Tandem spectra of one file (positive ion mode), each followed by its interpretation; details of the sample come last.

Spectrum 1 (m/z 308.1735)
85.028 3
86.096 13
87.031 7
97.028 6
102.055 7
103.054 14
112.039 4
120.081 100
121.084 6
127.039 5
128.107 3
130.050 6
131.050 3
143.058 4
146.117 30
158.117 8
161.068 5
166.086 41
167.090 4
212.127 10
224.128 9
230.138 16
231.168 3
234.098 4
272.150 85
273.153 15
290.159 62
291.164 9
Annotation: Likely formula C13H25NO7 ([M+H]+, ion C13H26NO7+). Class: Carboxylic acids and derivatives. Estimated probability 0.88. It comes off at 1.2 min.
Peak assignments: 86.096 C5H12N+; 97.028 C5H5O2+; 102.055 C4H8NO2+; 103.054 C8H7+; 120.081 C8H10N+; 127.039 C6H7O3+; 130.050 C5H8NO3+; 146.117 C7H16NO2+; 158.117 C8H16NO2+; 166.086 C9H12NO2+; 212.127 C11H18NO3+ loss of C2H8O4; 224.128 C12H18NO3+ loss of CH8O4; 230.138 C11H20NO4+ loss of C2H6O3; 272.150 C13H22NO5+ loss of 2 H2O; 290.159 C13H24NO6+ loss of H2O

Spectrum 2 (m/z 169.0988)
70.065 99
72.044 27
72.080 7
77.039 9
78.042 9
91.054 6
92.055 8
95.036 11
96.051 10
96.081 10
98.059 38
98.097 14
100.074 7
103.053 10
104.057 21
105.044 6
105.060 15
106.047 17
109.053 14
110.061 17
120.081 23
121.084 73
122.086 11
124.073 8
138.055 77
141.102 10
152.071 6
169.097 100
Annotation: [M+H]+ of C8H12N2O2; best candidate, uncertain: Cyclo(-Ala-Pro), CC1N=C(O)C2CCCN2C1=O. Estimated probability 0.65. It comes off at 1.2 min.
Ranked candidates for C8H12N2O2 [M+H]+: Cyclo(-Ala-Pro), CC1N=C(O)C2CCCN2C1=O, p=0.65; 3-methyl-6-propan-2-ylidenepiperazine-2,5-dione, CC(C)=C1NC(=O)C(C)NC1=O, p=0.05; CN1CC(=O)N2CCCC2C1=O, p=0.04; something else, p=0.26
Peak assignments: 70.065 C4H8N+ loss of C4H5NO2; 72.044 C3H6NO+ loss of C5H7NO; 72.080 C4H10N+ loss of C4H3NO2; 77.039 C6H5+ loss of C2H8N2O2; 91.054 C7H7+ loss of CH6N2O2; 95.036 C5H5NO+•; 96.081 C6H10N+ loss of C2H3NO2; 98.059 C5H8NO+ loss of C3H5NO; 98.097 C6H12N+ loss of C2HNO2; 105.044 C6H5N2+ loss of C2H8O2; 109.053 C6H7NO+•; 138.055 C7H8NO2+ loss of CH5N; 141.102 C7H13N2O+ loss of CO; 152.071 C8H10NO2+ loss of NH3; 169.097 precursor

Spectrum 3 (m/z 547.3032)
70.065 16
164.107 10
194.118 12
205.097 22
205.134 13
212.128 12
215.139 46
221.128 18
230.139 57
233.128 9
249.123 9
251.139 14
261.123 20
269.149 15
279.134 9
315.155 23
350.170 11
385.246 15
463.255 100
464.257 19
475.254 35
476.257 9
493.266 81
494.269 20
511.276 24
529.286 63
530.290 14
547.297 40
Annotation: Likely formula C24H42N4O10 ([M+H]+, ion C24H43N4O10+). Estimated probability 0.77. It comes off at 1.3 min.
Peak assignments: 70.065 C4H8N+; 164.107 C10H14NO+; 194.118 C11H16NO2+; 205.097 C11H13N2O2+; 205.134 C12H17N2O+; 212.128 C11H18NO3+; 215.139 C10H19N2O3+; 221.128 C12H17N2O2+; 230.139 C11H20NO4+; 233.128 C13H17N2O2+; 249.123 C13H17N2O3+; 251.139 C13H19N2O3+; 261.123 C14H17N2O3+; 269.149 C13H21N2O4+; 279.134 C14H19N2O4+; 315.155 C14H23N2O6+; 385.246 C18H33N4O5+; 493.266 C24H37N4O7+ loss of 3 H2O; 511.276 C24H39N4O8+ loss of 2 H2O; 529.286 C24H41N4O9+ loss of H2O; 547.297 precursor

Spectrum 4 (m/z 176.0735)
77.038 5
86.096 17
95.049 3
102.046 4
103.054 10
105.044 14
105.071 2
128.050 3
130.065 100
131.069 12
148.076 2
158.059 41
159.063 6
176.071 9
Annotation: Likely formula C10H9NO2 ([M+H]+, ion C10H10NO2+). Estimated probability 0.90. It comes off at 1.5 min.
Peak assignments: 77.038 C6H5+ loss of C4H5NO2; 103.054 C8H7+ loss of C2H3NO2; 130.065 C9H8N+ loss of CH2O2; 158.059 C10H8NO+ loss of H2O; 176.071 precursor

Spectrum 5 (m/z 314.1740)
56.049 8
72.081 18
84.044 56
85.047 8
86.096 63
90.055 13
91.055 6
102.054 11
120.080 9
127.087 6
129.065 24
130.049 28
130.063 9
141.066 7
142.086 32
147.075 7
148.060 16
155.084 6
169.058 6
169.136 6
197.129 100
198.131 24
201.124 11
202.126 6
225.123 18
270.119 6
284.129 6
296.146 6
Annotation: Likely formula C14H23N3O5 ([M+H]+, ion C14H24N3O5+). Estimated probability 0.84. It comes off at 1.4 min.
Ranked candidates: CCC(C)C(NC(=O)C1CCC(=O)N1)C(=O)NC(C)C(=O)O as [M+H]+ (in silico), p=0.13; Glu-Ala-Ile, CCC(C)C(NC(=O)C(C)NC(=O)C(N)CCC(=O)O)C(=O)O as [M+H-H2O]+, p=0.04; Glu-Ile-Ala, CCC(C)C(NC(=O)C(N)CCC(=O)O)C(=O)NC(C)C(=O)O as [M+H-H2O]+, p=0.04; something else, p=0.79
Peak assignments: 56.049 C3H6N+; 72.081 C4H10N+; 84.044 C4H6NO+; 86.096 C5H12N+; 90.055 C3H8NO2+; 91.055 C7H7+; 102.054 C4H8NO2+; 120.080 C8H10N+; 127.087 C6H11N2O+; 129.065 C5H9N2O2+; 130.049 C5H8NO3+; 141.066 C6H9N2O2+; 142.086 C7H12NO2+; 148.060 C5H10NO4+; 197.129 C10H17N2O2+; 201.124 C9H17N2O3+; 225.123 C11H17N2O3+ loss of C3H7NO2

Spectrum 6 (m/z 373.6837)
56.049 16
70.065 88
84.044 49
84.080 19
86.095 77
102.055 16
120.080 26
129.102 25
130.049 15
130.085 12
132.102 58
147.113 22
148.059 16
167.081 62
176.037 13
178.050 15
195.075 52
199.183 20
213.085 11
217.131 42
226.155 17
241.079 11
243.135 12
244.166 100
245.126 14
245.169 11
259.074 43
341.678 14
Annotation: Small ions: 147.113 C6H15N2O2+, 130.049 C5H8NO3+, 120.080 C8H10N+, 102.055 C4H8NO2+, 86.095 C5H12N+, 84.080 C5H10N+, 84.044 C4H6NO+, 70.065 C4H8N+, 56.049 C3H6N+. It comes off at 1.5 min.

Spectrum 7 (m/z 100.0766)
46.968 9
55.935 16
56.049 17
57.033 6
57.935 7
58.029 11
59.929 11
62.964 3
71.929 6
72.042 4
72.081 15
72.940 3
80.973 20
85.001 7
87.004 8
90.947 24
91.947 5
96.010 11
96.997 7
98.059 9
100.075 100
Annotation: Likely formula C5H9NO ([M+H]+, ion C5H10NO+). It comes off at 1.4 min.

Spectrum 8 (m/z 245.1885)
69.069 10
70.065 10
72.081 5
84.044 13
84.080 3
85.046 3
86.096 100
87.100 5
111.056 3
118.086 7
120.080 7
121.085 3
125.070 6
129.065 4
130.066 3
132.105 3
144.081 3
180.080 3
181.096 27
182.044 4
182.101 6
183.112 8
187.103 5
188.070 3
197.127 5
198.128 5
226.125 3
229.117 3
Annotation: Likely formula C12H24N2O3 ([M+H]+, ion C12H25N2O3+). Class: Carboxylic acids and derivatives. Estimated probability 0.86. It comes off at 1.3 min.
Peak assignments: 69.069 C5H9+; 70.065 C4H8N+; 72.081 C4H10N+; 84.044 C4H6NO+; 86.096 C5H12N+; 118.086 C5H12NO2+; 120.080 C8H10N+; 125.070 C6H9N2O+; 183.112 C9H15N2O2+ loss of C3H10O

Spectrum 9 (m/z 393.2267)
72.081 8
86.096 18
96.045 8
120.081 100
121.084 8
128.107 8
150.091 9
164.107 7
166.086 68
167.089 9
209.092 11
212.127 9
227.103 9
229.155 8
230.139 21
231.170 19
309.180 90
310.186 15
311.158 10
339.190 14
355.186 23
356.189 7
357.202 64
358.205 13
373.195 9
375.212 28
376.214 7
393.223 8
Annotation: Precursor loses H2O to 375.212, 2 H2O to 357.202, 3 H2O to 339.190, C6H10O5 to 231.170. Small ions: 120.081 C8H10N+, 96.045 C5H6NO+, 86.096 C5H12N+, 72.081 C4H10N+. Candidate ion formulas, none certain: C17H33N2O8+ (score 0.23, explains 90%). It comes off at 1.1 min.

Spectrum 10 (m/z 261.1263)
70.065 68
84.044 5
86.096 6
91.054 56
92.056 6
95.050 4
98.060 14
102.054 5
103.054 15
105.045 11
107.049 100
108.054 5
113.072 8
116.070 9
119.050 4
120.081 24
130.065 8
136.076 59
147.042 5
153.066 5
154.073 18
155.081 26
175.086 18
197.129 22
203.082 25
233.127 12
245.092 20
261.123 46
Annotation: [M+H]+ of C14H16N2O3; probably cyclo(tyrosyl-prolyl), O=C1NC(Cc2ccc(O)cc2)C(=O)N2CCCC12 or a near isomer. Class: Carboxylic acids and derivatives. Estimated probability 0.84. It comes off at 1.4 min.
Ranked candidates for C14H16N2O3 [M+H]+: cyclo(tyrosyl-prolyl), O=C1NC(Cc2ccc(O)cc2)C(=O)N2CCCC12, p=0.84; something else, p=0.16
Peak assignments: 70.065 C4H8N+; 84.044 C4H6NO+; 86.096 C5H12N+; 91.054 C7H7+; 95.050 C6H7O+; 98.060 C5H8NO+; 103.054 C8H7+; 105.045 C6H5N2+; 107.049 C7H7O+; 113.072 C5H9N2O+; 116.070 C5H10NO2+; 119.050 C8H7O+; 120.081 C8H10N+; 130.065 C9H8N+; 136.076 C8H10NO+; 153.066 C7H9N2O2+; 154.073 C7H10N2O2+•; 155.081 C7H11N2O2+; 175.086 C10H11N2O+ loss of C4H6O2; 203.082 C11H11N2O2+ loss of C3H6O; 233.127 C13H17N2O2+ loss of CO; 245.092 C13H13N2O3+ loss of CH4; 261.123 precursor

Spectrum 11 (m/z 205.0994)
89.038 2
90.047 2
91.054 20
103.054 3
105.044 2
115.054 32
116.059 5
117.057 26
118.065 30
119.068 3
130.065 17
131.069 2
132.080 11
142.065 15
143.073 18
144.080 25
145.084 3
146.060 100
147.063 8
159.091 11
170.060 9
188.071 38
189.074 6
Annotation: Likely Tryptophan, NC(Cc1c[nH]c2ccccc12)C(=O)O (C11H12N2O2, [M+H]+). Class: Indoles and derivatives. Estimated probability 0.83. It comes off at 1.2 min.
Ranked candidates for C11H12N2O2 [M+H]+: Tryptophan, NC(Cc1c[nH]c2ccccc12)C(=O)O, p=0.83; something else, p=0.17
Peak assignments: 91.054 C7H7+; 115.054 C9H7+ loss of C2H6N2O2; 117.057 C8H7N+•; 118.065 C8H8N+ (*c1c[nH]c2ccccc12); 130.065 C9H8N+ indolylmethyl (quinolinium); 132.080 C9H10N+ (*Cc1c[nH]c2ccccc12); 142.065 C10H8N+ loss of CH5NO2; 143.073 C10H9N+•; 144.080 C10H10N+ loss of CH3NO2; 146.060 C9H8NO+ loss of C2H5NO; 159.091 C10H11N2+ tryptophan immonium; 170.060 C11H8NO+ loss of H2O + NH3; 188.071 C11H10NO2+ loss of NH3

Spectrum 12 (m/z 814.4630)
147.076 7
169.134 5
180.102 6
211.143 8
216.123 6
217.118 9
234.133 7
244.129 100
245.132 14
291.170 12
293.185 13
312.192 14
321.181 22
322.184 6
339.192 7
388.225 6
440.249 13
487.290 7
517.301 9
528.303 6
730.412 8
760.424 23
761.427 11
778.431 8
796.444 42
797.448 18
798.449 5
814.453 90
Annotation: Precursor loses H2O to 796.444, 3 H2O to 760.424. Small ions: 147.076 C5H11N2O3+. It comes off at 1.4 min.

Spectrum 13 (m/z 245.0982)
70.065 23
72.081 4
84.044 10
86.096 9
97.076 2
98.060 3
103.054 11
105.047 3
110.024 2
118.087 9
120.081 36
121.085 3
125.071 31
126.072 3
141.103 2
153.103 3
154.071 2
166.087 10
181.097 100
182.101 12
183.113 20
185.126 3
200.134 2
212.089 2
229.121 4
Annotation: Tentatively Cyclo(L-Pro-OMet), C[S+]([O-])CCC1NC(=O)C2CCCN2C1=O or a related isomer (C10H16N2O3S, [M+H]+). Class: Carboxylic acids and derivatives. Estimated probability 0.57. It comes off at 1.2 min.
Ranked candidates for C10H16N2O3S [M+H]+: Cyclo(L-Pro-OMet), C[S+]([O-])CCC1NC(=O)C2CCCN2C1=O, p=0.57; something else, p=0.43
Peak assignments: 70.065 C4H8N+; 72.081 C4H10N+; 84.044 C4H6NO+; 86.096 C5H12N+; 103.054 C8H7+; 118.087 C5H12NO2+; 120.081 C8H10N+; 125.071 C6H9N2O+; 166.087 C9H12NO2+ loss of CH5NOS; 181.097 C9H13N2O2+ loss of CH4OS; 183.113 C9H15N2O2+ loss of CH2OS

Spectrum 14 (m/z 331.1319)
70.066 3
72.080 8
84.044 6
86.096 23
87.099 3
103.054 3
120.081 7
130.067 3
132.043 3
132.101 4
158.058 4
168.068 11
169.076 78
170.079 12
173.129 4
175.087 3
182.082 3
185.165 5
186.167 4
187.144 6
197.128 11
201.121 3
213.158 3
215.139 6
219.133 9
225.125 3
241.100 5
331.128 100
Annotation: Precursor loses C6H10O5 to 169.076. Small ions: 120.081 C8H10N+, 86.096 C5H12N+, 84.044 C4H6NO+, 72.080 C4H10N+. It comes off at 1.4 min.

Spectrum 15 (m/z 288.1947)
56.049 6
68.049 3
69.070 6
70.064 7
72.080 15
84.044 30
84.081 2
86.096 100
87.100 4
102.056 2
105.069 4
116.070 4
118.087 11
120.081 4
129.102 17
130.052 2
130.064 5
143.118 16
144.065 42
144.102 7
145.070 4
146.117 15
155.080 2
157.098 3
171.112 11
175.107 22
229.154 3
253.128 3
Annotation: Tentatively Ile-Gly-Val, CCC(C)C(N)C(=O)NCC(=O)NC(C(=O)O)C(C)C or a related isomer (C13H25N3O4, [M+H]+). Class: Polypeptides. Estimated probability 0.50. It comes off at 1.3 min.
Ranked candidates for C13H25N3O4 [M+H]+: Ile-Gly-Val, CCC(C)C(N)C(=O)NCC(=O)NC(C(=O)O)C(C)C, p=0.50; Leu-Gly-Val, CC(C)CC(N)C(=O)NCC(=O)NC(C(=O)O)C(C)C, p=0.06; something else, p=0.44
Peak assignments: 56.049 C3H6N+; 69.070 C5H9+; 70.064 C4H8N+; 72.080 C4H10N+; 84.044 C4H6NO+; 86.096 C5H12N+; 118.087 C5H12NO2+; 129.102 C6H13N2O+; 130.064 C9H8N+; 143.118 C7H15N2O+; 144.065 C6H10NO3+; 144.102 C7H14NO2+; 146.117 C7H16NO2+; 171.112 C8H15N2O2+; 175.107 C7H15N2O3+

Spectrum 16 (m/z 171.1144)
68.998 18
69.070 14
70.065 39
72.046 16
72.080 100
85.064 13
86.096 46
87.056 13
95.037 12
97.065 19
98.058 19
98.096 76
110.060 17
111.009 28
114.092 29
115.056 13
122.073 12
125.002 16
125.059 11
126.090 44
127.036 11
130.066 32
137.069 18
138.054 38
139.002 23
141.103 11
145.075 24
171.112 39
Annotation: Likely formula C8H14N2O2 ([M+H]+, ion C8H15N2O2+). Estimated probability 0.90. It comes off at 1.3 min.
Ranked candidates for C8H14N2O2 [M+H]+: 2-methyl-5-propan-2-yl-2,5-dihydropyrazine-3,6-diol, CC1N=C(O)C(C(C)C)N=C1O, p=0.15; Levetiracetam, CCC(C(N)=O)N1CCCC1=O, p=0.04; something else, p=0.81
Peak assignments: 68.998 C3HO2+; 69.070 C5H9+; 70.065 C4H8N+; 72.080 C4H10N+ loss of C4H5NO2; 85.064 C5H9O+ loss of C3H6N2O; 86.096 C5H12N+ loss of C3H3NO2; 87.056 C3H7N2O+ loss of C5H8O; 95.037 C5H5NO+•; 97.065 C6H9O+ loss of C2H6N2O; 98.096 C6H12N+ loss of C2H3NO2; 110.060 C6H8NO+ loss of C2H7NO; 114.092 C6H12NO+ loss of C2H3NO; 125.059 C7H9O2+ loss of CH6N2; 141.103 C7H13N2O+ loss of CH2O; 171.112 precursor

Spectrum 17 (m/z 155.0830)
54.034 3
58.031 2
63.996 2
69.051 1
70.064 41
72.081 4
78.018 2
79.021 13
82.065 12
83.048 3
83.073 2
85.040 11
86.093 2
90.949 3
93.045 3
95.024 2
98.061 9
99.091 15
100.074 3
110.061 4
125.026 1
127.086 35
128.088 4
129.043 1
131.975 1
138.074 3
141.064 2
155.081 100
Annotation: [M+H]+ of C7H10N2O2; probably Cyclo-prolylglycine, O=C1NCC(=O)N2CCCC12 or a near isomer. Class: Carboxylic acids and derivatives. Estimated probability 0.87. It comes off at 1.1 min.
Ranked candidates for C7H10N2O2 [M+H]+: Cyclo-prolylglycine, O=C1NCC(=O)N2CCCC12, p=0.87; something else, p=0.13
Peak assignments: 54.034 C3H4N+; 70.064 C4H8N+ loss of C3H3NO2; 72.081 C4H10N+ loss of C3HNO2; 82.065 C5H8N+ loss of C2H3NO2; 83.048 C5H7O+ loss of C2H4N2O; 85.040 C3H5N2O+ loss of C4H6O; 93.045 C5H5N2+ loss of C2H6O2; 95.024 C4H3N2O+ loss of C3H8O; 98.061 C5H8NO+ loss of C2H3NO; 99.091 C5H11N2+ loss of C2O2; 110.061 C6H8NO+ loss of CH3NO; 127.086 C6H11N2O+ loss of CO; 155.081 precursor

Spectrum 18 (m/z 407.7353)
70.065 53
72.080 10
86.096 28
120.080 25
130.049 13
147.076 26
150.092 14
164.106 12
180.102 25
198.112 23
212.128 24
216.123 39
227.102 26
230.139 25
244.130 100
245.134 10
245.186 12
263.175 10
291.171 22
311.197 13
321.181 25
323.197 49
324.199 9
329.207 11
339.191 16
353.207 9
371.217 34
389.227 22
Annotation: Small ions: 150.092 C9H12NO+, 130.049 C5H8NO3+, 120.080 C8H10N+, 86.096 C5H12N+, 72.080 C4H10N+, 70.065 C4H8N+. It comes off at 1.4 min.

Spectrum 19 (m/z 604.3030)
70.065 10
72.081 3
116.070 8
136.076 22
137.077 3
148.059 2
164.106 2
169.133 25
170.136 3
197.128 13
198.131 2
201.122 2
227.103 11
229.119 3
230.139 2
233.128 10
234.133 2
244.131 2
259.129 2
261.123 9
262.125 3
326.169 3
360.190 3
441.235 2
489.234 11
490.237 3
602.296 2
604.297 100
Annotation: [M+H]+ of C29H41N5O9; probably beta-casochemotide-1, CC(C)C(NC(=O)C1CCCN1C(=O)C(N)Cc1ccc(O)cc1)C(=O)NC(CCC(=O)O)C(=O)N1CCCC1C(=O)O or a near isomer. Class: Polypeptides. Estimated probability 0.73. It comes off at 1.3 min.
Ranked candidates for C29H41N5O9 [M+H]+: beta-casochemotide-1, CC(C)C(NC(=O)C1CCCN1C(=O)C(N)Cc1ccc(O)cc1)C(=O)NC(CCC(=O)O)C(=O)N1CCCC1C(=O)O, p=0.73; something else, p=0.27
Peak assignments: 70.065 C4H8N+; 72.081 C4H10N+; 116.070 C5H10NO2+; 136.076 C8H10NO+; 169.133 C9H17N2O+; 197.128 C10H17N2O2+; 227.103 C10H15N2O4+; 229.119 C10H17N2O4+; 233.128 C13H17N2O2+; 259.129 C11H19N2O5+; 261.123 C14H17N2O3+; 360.190 C19H26N3O4+; 489.234 C24H33N4O7+

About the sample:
Instrument: Xevo G2 Q-Tof
This injection: run type: medium control
Data set: Stachybotrys at
Repository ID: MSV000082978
